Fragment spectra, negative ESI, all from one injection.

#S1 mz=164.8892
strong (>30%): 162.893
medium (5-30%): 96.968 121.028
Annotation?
Reads as inorganic or metal-containing ion. The spectrum may be mixed. Observed at 932 s. CE 24.

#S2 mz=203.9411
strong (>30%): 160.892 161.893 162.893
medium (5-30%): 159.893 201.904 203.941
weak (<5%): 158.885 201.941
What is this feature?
Reads as inorganic or metal-containing ion. The spectrum may be mixed. Observed at 932 s. CE 24.

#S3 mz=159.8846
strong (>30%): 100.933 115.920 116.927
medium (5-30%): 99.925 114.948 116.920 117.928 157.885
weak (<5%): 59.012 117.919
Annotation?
Reads as inorganic or metal-containing ion. The spectrum may be mixed. Observed at 933 s. CE 24.

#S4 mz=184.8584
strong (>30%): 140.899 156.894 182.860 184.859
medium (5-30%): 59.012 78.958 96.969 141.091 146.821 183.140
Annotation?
Reads as inorganic or metal-containing ion. The spectrum may be mixed. Observed at 934 s. CE 24.

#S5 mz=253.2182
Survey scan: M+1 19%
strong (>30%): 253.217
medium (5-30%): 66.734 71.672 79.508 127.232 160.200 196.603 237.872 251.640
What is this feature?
Ion formula probably C16H29O2-. A better scan would help confirm this. Observed at 932 s. CE 24.

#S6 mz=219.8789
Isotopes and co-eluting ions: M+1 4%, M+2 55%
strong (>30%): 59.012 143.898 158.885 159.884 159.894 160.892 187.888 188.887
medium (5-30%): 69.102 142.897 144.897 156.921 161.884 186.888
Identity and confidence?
Reads as inorganic or metal-containing ion. Observed at 932 s. CE 24.

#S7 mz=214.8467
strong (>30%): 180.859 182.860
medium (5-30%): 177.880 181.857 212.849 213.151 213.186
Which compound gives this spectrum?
Reads as inorganic or metal-containing ion. The spectrum may be mixed. Observed at 932 s. CE 24.

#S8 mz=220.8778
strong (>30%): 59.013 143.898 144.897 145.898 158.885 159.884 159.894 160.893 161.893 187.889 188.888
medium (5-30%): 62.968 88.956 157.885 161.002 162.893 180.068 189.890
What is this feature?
Reads as inorganic or metal-containing ion. The spectrum may be mixed. Observed at 931 s. CE 24.

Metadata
Sample origin: Homo sapiens
Mass spectrometer: Thermo Q Exactive Orbitrap
Material: cultured cells
Strain: mobilized peripheral blood CD34+ cells
Run details: group: mPB-CD34+; chromatography: Reversed phase; ACQUITY UPLC HSS T3 (150 x 2.1mm,1.8um)
Data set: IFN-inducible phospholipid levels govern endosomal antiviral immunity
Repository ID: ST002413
